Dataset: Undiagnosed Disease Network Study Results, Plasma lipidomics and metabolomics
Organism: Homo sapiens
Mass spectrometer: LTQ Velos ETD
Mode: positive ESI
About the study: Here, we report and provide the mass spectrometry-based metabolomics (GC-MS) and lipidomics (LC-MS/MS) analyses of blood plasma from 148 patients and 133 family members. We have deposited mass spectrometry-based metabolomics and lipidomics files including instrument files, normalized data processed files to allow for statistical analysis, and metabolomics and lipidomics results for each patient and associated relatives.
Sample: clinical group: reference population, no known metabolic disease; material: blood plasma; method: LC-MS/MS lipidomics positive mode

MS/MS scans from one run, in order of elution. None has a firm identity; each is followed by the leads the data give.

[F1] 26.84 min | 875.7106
- s (above 33% of base peak): 875.7127 [C55H96NaO6+ (precursor)]
- m (8-33%): 573.4892 [C37H65O4+]; 595.4719; 599.5055 [C39H67O4+]; 621.4871
- w (below 8%): 95.0855 [C7H11+]; 109.1013 [C8H13+]; 121.1016 [C9H13+]; 123.1171 [C9H15+]; 135.1173 [C10H15+]; 237.2220 [C16H29O+]; 263.2378 [C18H31O+]; 303.2305 [C18H32NaO2+]; 571.4745 [C37H63O4+]; 574.4930; 575.5023; 593.4570; 596.4752; 597.4851 [C37H66NaO4+]; 600.5089; 622.4910; 623.5016
Tentative composition C55H96NaO6+.

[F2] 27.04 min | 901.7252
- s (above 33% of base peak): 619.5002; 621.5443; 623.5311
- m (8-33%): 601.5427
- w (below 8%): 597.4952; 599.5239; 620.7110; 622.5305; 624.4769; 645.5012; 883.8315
Composition C57H98NaO6+; not identified further. This scan alone may not settle the call.

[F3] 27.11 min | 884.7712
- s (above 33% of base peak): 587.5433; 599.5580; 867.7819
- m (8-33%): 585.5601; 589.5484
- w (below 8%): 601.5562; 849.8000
Tentative composition C56H102NO6+. This scan alone may not settle the call. Much of the strong signal is not assigned to this ion.

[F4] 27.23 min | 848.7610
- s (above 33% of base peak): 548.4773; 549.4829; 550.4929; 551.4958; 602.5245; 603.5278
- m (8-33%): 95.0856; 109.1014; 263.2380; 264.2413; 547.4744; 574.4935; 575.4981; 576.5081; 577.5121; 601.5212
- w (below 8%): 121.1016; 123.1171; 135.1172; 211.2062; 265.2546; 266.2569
Composition C53H100NO6+; not identified further. The selected precursor is its M+2 isotope peak.

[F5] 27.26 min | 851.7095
- s (above 33% of base peak): 569.4904 [C36H66NaO3+]; 571.4922 [C34H67O6+]; 595.4892 [C34H68NaO6+]; 623.5363 [C40H72NaO3+]
- m (8-33%): 549.5065; 597.5277; 601.5349 [C41H70NaO+]
- w (below 8%): 547.5121; 572.4699; 624.4770
C53H96NaO6+; most likely C53H96O6 as [M+Na]+. No structure assigned. This scan alone may not settle the call.

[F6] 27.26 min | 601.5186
- s (above 33% of base peak): 95.0856 [C7H11+]; 109.1014 [C8H13+]; 121.1015 [C9H13+]; 135.1173 [C10H15+]; 601.5206 [C39H69O4+ (precursor)]
- m (8-33%): 93.0699 [C7H9+]; 97.1012 [C7H13+]; 107.0857 [C8H11+]; 111.1170 [C8H15+]; 123.1172 [C9H15+]; 133.1016 [C10H13+]; 137.1330 [C10H17+]; 147.1173 [C11H15+]; 149.1330 [C11H17+]; 161.1329 [C12H17+]; 163.1487 [C12H19+]; 247.2427 [C18H31+]; 263.2379 [C18H31O+]; 265.2534 [C18H33O+]
- w (below 8%): 151.1487 [C11H19+]; 175.1488 [C13H19+]; 245.2274 [C18H29+]
C39H69O4+; most likely C39H70O5 as [M+H-H2O]+. No structure assigned.

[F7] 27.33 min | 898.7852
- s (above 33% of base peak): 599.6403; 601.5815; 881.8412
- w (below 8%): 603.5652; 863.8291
Composition C57H104NO6+; not identified further. This scan alone may not settle the call.

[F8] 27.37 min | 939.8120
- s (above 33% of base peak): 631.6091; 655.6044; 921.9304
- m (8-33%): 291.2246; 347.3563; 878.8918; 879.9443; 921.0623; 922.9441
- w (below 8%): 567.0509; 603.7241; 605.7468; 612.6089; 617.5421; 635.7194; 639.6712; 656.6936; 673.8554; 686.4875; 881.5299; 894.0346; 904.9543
Tentative composition C59H107N2O6+. This ion alone may not settle the call.

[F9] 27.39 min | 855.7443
- s (above 33% of base peak): 543.4793 [C36H63O3+]; 544.4827; 599.5057 [C39H67O4+]; 600.5093; 855.7459 [C55H99O6+ (precursor)]
- m (8-33%): 95.0853 [C7H11+]; 109.1014 [C8H13+]; 123.1172 [C9H15+]; 261.2223 [C18H29O+]; 313.2749 [C19H37O3+]; 314.2779; 525.4685 [C36H61O2+]; 526.4721; 616.5029; 617.5161 [C39H69O5+]; 618.5194; 838.7399 [C55H98O5+•]
- w (below 8%): 97.1012 [C7H13+]; 121.1016 [C9H13+]; 135.1173 [C10H15+]; 239.2378 [C16H31O+]; 615.4985 [C39H67O5+]
Composition C55H99O6+; not identified further.

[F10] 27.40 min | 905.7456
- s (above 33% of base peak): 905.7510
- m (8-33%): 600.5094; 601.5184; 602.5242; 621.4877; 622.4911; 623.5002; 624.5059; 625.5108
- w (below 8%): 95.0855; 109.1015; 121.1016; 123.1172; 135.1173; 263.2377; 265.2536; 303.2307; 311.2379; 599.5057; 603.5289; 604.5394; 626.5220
Tentative composition C57H100NaO6+. The selected precursor is its M+2 isotope peak.

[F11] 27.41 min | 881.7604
- s (above 33% of base peak): 599.5783 [C41H75O2+]; 863.8430
- m (8-33%): 525.5172; 601.5693 [C44H73+]
- w (below 8%): 543.5592; 603.5996; 617.5763; 625.5969; 769.8389; 783.7437
Tentative composition C57H101O6+.

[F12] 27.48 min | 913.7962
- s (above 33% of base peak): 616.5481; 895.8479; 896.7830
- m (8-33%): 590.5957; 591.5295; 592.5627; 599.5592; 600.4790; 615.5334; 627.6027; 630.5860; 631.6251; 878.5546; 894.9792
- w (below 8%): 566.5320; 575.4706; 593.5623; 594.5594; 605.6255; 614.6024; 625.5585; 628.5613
Tentative composition C57H105N2O6+. This ion alone may not settle the call.

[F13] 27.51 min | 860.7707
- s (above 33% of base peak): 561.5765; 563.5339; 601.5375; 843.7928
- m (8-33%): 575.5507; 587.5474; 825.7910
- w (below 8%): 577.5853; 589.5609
Tentative composition C54H102NO6+. This scan alone may not settle the call.

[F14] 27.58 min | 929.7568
- s (above 33% of base peak): 625.5797 [C39H77O5+]; 647.5735 [C43H76NaO2+]
- m (8-33%): 599.5988 [C38H79O4+]; 648.5353 [C40H72O6+•]; 649.5605; 673.5651
- w (below 8%): 597.5673; 603.6310; 623.6438; 626.5914
Tentative composition C59H102NaO6+.

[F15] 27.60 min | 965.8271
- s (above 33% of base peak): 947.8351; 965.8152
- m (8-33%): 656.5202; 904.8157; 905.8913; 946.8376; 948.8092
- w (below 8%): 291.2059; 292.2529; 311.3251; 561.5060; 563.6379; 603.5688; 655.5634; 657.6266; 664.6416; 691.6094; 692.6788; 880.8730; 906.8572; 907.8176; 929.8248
Tentative composition C61H109N2O6+. This ion alone may not settle the call.

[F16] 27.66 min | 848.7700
- s (above 33% of base peak): 549.5865; 603.6086 [C41H79O2+]
- m (8-33%): 575.6300; 577.5984; 831.8443
Tentative composition C53H102NO6+. This scan alone may not settle the call.

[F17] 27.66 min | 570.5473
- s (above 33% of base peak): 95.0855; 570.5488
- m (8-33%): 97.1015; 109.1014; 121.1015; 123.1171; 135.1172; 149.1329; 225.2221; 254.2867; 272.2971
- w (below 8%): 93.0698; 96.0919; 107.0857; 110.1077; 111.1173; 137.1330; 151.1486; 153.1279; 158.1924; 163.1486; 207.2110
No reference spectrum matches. No confident formula. By mass alone: 163.1486 C12H19+, 153.1279 C10H17O+, 151.1486 C11H19+, 149.1329 C11H17+, 137.1330 C10H17+, 135.1172 C10H15+, 123.1171 C9H15+, 121.1015 C9H13+, 111.1173 C8H15+, 109.1014 C8H13+, 107.0857 C8H11+, 97.1015 C7H13+, 95.0855 C7H11+, 93.0698 C7H9+.

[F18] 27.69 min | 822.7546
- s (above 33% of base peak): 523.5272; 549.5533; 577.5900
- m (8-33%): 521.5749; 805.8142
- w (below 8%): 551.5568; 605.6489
Tentative composition C51H100NO6+.

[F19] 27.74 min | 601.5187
- s (above 33% of base peak): 95.0855 [C7H11+]; 601.5206 [C39H69O4+ (precursor)]
- m (8-33%): 93.0699 [C7H9+]; 97.1012 [C7H13+]; 107.0857 [C8H11+]; 109.1013 [C8H13+]; 121.1015 [C9H13+]; 123.1171 [C9H15+]; 135.1172 [C10H15+]; 149.1329 [C11H17+]; 263.2377 [C18H31O+]; 265.2532 [C18H33O+]
- w (below 8%): 111.1170 [C8H15+]; 137.1329 [C10H17+]; 147.1173 [C11H15+]; 151.1485 [C11H19+]; 161.1329 [C12H17+]; 163.1486 [C12H19+]; 175.1486 [C13H19+]; 245.2272 [C18H29+]; 247.2428 [C18H31+]; 545.4947 [C36H65O3+ (C3H4O lost)]
Tentative composition C39H69O4+.

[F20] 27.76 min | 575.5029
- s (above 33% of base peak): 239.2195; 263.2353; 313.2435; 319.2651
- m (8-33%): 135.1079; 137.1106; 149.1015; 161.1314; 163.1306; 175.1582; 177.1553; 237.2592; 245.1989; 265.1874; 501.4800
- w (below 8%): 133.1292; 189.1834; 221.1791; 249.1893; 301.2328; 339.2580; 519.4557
Tentative composition C37H67O4+.

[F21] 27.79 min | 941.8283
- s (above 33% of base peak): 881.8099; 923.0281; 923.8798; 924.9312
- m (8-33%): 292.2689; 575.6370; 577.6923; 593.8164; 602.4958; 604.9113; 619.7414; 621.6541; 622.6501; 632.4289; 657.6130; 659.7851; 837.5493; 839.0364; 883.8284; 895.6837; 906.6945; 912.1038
Tentative composition C59H109N2O6+. This ion alone may not settle the call.

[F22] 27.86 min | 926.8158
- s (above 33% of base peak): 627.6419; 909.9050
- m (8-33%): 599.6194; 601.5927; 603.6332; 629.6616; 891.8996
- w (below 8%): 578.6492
Tentative composition C59H108NO6+. This scan alone may not settle the call.
